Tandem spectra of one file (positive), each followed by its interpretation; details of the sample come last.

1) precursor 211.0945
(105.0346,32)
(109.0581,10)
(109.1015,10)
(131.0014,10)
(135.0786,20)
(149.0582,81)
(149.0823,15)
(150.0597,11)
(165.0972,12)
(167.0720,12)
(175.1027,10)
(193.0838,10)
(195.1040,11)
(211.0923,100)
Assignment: Precursor loses H2O to 193.0838. Candidate ion formulas, none certain: C11H15O4+, score 0.86. Top candidate: [M+H]+ of C11H14O4. Assuming C11H15O4+: assigned ions: 193.0838 C11H13O3+, 167.0720 C9H11O3+, 149.0582 C9H9O2+, 135.0786 C9H11O+, 109.1015 C8H13+, 105.0346 C7H5O+. Retention 3.2 min.

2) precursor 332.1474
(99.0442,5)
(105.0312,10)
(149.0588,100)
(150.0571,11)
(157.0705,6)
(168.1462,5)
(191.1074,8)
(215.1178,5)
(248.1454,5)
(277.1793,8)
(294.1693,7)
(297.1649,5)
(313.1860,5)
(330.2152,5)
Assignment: Tentative composition C18H22NO5+. Retention 3.4 min.
Assigned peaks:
  m/z 99.0442 C5H7O2+
  m/z 149.0588 C9H9O2+
  m/z 191.1074 C12H15O2+

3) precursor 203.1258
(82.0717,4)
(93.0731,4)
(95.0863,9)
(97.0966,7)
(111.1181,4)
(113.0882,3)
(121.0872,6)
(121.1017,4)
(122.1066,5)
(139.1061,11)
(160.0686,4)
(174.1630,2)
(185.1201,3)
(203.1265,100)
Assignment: Tentative composition C10H19O4+. Retention 3.5 min.

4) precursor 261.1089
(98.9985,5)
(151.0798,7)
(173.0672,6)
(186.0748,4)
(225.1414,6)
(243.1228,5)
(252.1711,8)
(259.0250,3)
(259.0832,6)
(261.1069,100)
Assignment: Tentative composition C13H18NaO4+. This ion alone may not settle the call. Retention 3.2 min.

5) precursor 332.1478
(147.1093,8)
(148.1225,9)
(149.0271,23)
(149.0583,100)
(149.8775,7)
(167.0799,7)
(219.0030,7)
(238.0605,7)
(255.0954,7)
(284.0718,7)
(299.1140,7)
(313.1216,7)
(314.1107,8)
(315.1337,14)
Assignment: Tentative composition C18H22NO5+. A better scan would help confirm this. Retention 3.5 min.
Assigned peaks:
  m/z 149.0583 C9H9O2+

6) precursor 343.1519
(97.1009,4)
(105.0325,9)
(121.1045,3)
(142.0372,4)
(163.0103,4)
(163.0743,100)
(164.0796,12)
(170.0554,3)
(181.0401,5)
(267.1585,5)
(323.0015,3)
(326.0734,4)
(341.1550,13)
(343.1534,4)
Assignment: Tentatively Di(propylene glycol) dibenzoate, CC(COCC(C)OC(=O)c1ccccc1)OC(=O)c1ccccc1 (C20H22O5, [M+H]+). Retention 3.2 min.
Ranked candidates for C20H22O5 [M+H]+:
  Di(propylene glycol) dibenzoate, CC(COCC(C)OC(=O)c1ccccc1)OC(=O)c1ccccc1 0.60
  2-(2-benzoyloxypropoxy)propyl benzoate, CC(COC(=O)c1ccccc1)OCC(C)OC(=O)c1ccccc1 0.08
  other 0.32
Assigned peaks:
  m/z 97.1009 C7H13+
  m/z 105.0325 C7H5O+
  m/z 163.0743 C10H11O2+
  m/z 343.1534 C20H23O5+ (precursor)

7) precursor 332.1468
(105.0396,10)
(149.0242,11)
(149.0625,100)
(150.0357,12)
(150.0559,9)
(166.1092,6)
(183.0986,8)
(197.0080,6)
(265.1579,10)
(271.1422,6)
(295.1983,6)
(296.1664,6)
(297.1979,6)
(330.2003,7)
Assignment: Tentative composition C18H22NO5+. A better scan would help confirm this. Some main peaks are unassigned, so the spectrum may be mixed. Retention 3.4 min.

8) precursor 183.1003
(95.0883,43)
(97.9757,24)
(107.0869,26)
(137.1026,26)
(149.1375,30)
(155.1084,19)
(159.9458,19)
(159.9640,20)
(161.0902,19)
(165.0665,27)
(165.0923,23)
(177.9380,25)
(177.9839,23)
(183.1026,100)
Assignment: No annotation. Retention 3.4 min.

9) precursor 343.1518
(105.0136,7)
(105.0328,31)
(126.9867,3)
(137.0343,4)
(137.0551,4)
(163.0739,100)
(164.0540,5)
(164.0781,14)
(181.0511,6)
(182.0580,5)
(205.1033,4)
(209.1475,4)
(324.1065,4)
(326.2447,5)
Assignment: Likely Di(propylene glycol) dibenzoate, CC(COCC(C)OC(=O)c1ccccc1)OC(=O)c1ccccc1 or a close isomer (C20H22O5, [M+H]+). A better scan would help confirm this. Retention 3.1 min.
Ranked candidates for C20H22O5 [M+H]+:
  Di(propylene glycol) dibenzoate, CC(COCC(C)OC(=O)c1ccccc1)OC(=O)c1ccccc1 0.35
  2-(2-benzoyloxypropoxy)propyl benzoate, CC(COC(=O)c1ccccc1)OCC(C)OC(=O)c1ccccc1 0.04
  3-(2-benzoyloxypropoxy)propyl benzoate, CC(COCCCOC(=O)c1ccccc1)OC(=O)c1ccccc1 0.03
  other 0.58
Assigned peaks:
  m/z 105.0328 C7H5O+
  m/z 163.0739 C10H11O2+
  m/z 181.0511 C9H9O4+

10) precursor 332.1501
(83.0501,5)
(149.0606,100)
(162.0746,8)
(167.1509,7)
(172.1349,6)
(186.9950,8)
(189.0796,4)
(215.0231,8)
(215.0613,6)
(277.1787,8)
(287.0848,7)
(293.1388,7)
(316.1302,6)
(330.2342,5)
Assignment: Tentative composition C18H22NO5+. A better scan would help confirm this. Retention 3.4 min.
Assigned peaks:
  m/z 83.0501 C5H7O+
  m/z 149.0606 C9H9O2+
  m/z 162.0746 C6H12NO4+
  m/z 293.1388 C16H21O5+ loss of C2HN

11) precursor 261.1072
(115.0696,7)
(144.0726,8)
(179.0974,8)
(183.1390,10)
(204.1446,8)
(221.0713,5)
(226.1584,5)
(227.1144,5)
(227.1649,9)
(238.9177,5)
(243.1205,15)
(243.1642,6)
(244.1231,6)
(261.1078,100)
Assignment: Tentative composition C13H18NaO4+. This ion alone may not settle the call. Retention 3.2 min.

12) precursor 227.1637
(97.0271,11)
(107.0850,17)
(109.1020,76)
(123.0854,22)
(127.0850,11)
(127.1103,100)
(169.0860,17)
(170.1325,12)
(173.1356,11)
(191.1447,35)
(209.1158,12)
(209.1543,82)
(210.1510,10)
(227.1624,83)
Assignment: Ion C13H23O3+, likely [M+H]+ of C13H22O3; structure open. Retention 2.9 min.
Assigned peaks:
  m/z 97.0271 C5H5O2+
  m/z 107.0850 C8H11+
  m/z 109.1020 C8H13+
  m/z 127.1103 C8H15O+
  m/z 169.0860 C9H13O3+ loss of C4H10
  m/z 191.1447 C13H19O+ loss of 2 H2O
  m/z 209.1543 C13H21O2+ loss of H2O
  m/z 227.1624 C13H23O3+ (precursor)

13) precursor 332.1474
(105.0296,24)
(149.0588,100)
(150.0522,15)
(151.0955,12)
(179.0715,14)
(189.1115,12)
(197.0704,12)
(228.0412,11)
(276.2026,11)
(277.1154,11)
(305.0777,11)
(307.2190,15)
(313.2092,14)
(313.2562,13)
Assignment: Tentative composition C18H22NO5+. A better scan would help confirm this. Retention 3.5 min.
Assigned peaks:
  m/z 149.0588 C9H9O2+
  m/z 151.0955 C6H15O4+
  m/z 179.0715 C10H11O3+
  m/z 189.1115 C9H17O4+

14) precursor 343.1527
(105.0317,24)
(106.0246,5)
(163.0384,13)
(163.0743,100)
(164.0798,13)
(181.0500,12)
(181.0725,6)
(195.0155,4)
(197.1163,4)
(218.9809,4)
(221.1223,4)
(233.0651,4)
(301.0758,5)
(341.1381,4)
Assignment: Tentatively Di(propylene glycol) dibenzoate, CC(COCC(C)OC(=O)c1ccccc1)OC(=O)c1ccccc1 (C20H22O5, [M+H]+). A better scan would help confirm this. Retention 3.2 min.
Ranked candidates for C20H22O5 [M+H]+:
  Di(propylene glycol) dibenzoate, CC(COCC(C)OC(=O)c1ccccc1)OC(=O)c1ccccc1 0.59
  2-(2-benzoyloxypropoxy)propyl benzoate, CC(COC(=O)c1ccccc1)OCC(C)OC(=O)c1ccccc1 0.07
  3-(3-benzoyloxypropoxy)propyl benzoate, O=C(OCCCOCCCOC(=O)c1ccccc1)c1ccccc1 0.06
  other 0.28
Assigned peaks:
  m/z 105.0317 C7H5O+
  m/z 163.0384 C9H7O3+
  m/z 163.0743 C10H11O2+
  m/z 181.0500 C9H9O4+

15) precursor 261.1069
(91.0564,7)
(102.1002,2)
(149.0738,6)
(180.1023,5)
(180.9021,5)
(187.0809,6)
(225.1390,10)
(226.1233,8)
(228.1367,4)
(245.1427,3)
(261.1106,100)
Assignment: Tentative composition C13H18NaO4+. This ion alone may not settle the call. Retention 3.4 min.

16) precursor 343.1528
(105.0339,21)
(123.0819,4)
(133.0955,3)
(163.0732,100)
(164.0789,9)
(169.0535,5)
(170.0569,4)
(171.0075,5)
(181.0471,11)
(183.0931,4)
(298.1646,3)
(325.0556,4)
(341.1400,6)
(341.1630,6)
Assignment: Tentatively Di(propylene glycol) dibenzoate, CC(COCC(C)OC(=O)c1ccccc1)OC(=O)c1ccccc1 (C20H22O5, [M+H]+). Some main peaks are unassigned, so the spectrum may be mixed. Retention 3.2 min.

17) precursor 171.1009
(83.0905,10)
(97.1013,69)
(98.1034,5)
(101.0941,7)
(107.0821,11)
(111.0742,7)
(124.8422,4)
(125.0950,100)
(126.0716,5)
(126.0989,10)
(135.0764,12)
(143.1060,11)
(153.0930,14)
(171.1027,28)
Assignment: Ion C9H15O3+, likely [M+H]+ of C9H14O3; structure open. A better scan would help confirm this. Retention 3.1 min.
Ranked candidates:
  3,3,6,6-tetramethyloxane-2,5-dione, CC1(C)CC(=O)C(C)(C)OC1=O as [M+H]+ 0.04
  2,2-dimethyl-4-oxocyclohexane-1-carboxylic acid, CC1(C)CC(=O)CCC1C(=O)O as [M+H]+ 0.04
  Azelaic acid, O=C(O)CCCCCCCC(=O)O as [M+H-H2O]+ 0.03
  1,2,2-trimethyl-3-oxocyclopentane-1-carboxylic acid, CC1(C)C(=O)CCC1(C)C(=O)O as [M+H]+ 0.03
  other 0.86
Assigned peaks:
  m/z 97.1013 C7H13+ loss of C2H2O3
  m/z 101.0941 C6H13O+ loss of C3H2O2
  m/z 125.0950 C8H13O+ loss of CH2O2
  m/z 143.1060 C8H15O2+ loss of CO
  m/z 171.1027 C9H15O3+ (precursor)

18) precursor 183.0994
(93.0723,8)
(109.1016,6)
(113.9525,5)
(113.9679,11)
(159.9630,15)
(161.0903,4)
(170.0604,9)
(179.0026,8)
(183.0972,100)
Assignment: Ion formula C6H11N6O+; adduct and structure open. A better scan would help confirm this. Retention 3.3 min.

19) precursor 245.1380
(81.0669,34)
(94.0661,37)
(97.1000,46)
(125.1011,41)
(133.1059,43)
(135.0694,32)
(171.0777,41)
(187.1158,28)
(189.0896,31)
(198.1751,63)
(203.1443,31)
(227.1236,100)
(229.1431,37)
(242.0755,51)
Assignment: Low-mass fragments fit 97.1000 C7H13+, 94.0661 C6H8N+. Retention 3.0 min.

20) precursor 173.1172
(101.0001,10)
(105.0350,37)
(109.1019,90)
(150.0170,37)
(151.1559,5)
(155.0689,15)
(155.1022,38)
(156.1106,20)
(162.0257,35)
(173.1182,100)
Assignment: Ion C9H17O3+, likely [M+H]+ of C9H16O3; structure open. Retention 3.3 min.

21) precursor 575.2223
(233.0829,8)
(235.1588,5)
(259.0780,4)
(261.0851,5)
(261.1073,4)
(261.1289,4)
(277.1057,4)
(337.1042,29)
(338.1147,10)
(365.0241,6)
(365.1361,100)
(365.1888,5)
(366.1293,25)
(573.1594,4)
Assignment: Ion C31H36NaO9+, likely [M+Na]+ of C31H36O9; structure open. A better scan would help confirm this. Retention 3.5 min.
Assigned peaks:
  m/z 233.0829 C13H13O4+
  m/z 261.1073 C13H18NaO4+
  m/z 365.0241 C17H10NaO8+

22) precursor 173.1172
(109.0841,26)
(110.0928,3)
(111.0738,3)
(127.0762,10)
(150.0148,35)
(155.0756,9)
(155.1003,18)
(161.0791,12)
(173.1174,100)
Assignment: Tentative composition C9H17O3+. A better scan would help confirm this. Retention 3.3 min.

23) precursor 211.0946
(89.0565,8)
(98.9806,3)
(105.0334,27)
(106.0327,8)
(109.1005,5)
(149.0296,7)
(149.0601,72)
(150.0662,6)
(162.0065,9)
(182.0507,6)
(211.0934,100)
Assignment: Candidate ion formulas, none certain: C11H15O4+, score 0.41. Retention 3.1 min.

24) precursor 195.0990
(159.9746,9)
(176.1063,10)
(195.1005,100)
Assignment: Tentative composition C11H15O3+. A better scan would help confirm this. Retention 3.4 min.

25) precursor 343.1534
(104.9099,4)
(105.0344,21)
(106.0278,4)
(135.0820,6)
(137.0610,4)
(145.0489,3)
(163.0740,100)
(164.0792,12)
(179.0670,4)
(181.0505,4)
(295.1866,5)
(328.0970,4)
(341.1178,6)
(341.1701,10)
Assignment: Tentatively Di(propylene glycol) dibenzoate, CC(COCC(C)OC(=O)c1ccccc1)OC(=O)c1ccccc1 (C20H22O5, [M+H]+). Class: Benzene and substituted derivatives. Retention 3.0 min.
Ranked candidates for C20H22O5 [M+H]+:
  Di(propylene glycol) dibenzoate, CC(COCC(C)OC(=O)c1ccccc1)OC(=O)c1ccccc1 0.58
  2-(2-benzoyloxypropoxy)propyl benzoate, CC(COC(=O)c1ccccc1)OCC(C)OC(=O)c1ccccc1 0.11
  3-(3-benzoyloxypropoxy)propyl benzoate, O=C(OCCCOCCCOC(=O)c1ccccc1)c1ccccc1 0.10
  2-(1-benzoyloxypropan-2-yloxy)propyl benzoate, CC(COC(=O)c1ccccc1)OC(C)COC(=O)c1ccccc1 0.09
  other 0.12
Assigned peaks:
  m/z 105.0344 C7H5O+
  m/z 135.0820 C9H11O+
  m/z 163.0740 C10H11O2+

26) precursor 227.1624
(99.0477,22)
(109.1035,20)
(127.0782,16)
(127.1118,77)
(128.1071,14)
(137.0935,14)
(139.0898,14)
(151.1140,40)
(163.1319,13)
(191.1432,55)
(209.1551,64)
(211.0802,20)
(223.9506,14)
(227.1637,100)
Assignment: Ion C13H23O3+, likely [M+H]+ of C13H22O3; structure open. Retention 2.9 min.

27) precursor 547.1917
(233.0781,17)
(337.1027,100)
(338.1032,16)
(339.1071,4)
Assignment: Candidate ion formulas, none certain: C24H36O12P+, score 0.13; C26H31N2O11+, score 0.09. Retention 3.3 min.

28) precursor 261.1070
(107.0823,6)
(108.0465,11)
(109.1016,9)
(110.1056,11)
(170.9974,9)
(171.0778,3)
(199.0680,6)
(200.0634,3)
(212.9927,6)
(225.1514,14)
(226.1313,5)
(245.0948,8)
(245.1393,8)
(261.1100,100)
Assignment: Tentative composition C13H18NaO4+. This ion alone may not settle the call. Retention 3.1 min.

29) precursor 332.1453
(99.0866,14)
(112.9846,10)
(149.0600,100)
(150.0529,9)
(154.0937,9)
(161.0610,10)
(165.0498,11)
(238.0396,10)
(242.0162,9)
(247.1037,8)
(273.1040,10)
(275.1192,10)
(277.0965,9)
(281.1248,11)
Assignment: Tentative composition C18H22NO5+. A better scan would help confirm this. Retention 3.5 min.
Assigned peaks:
  m/z 149.0600 C9H9O2+
  m/z 161.0610 C10H9O2+

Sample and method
Source given for the study: environmental samples
MS platform: maXis
Method: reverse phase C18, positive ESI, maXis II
Setting: temperate forest facility
Material: soil swab near human cadaver
Treatment: cadaver decomposition
Study: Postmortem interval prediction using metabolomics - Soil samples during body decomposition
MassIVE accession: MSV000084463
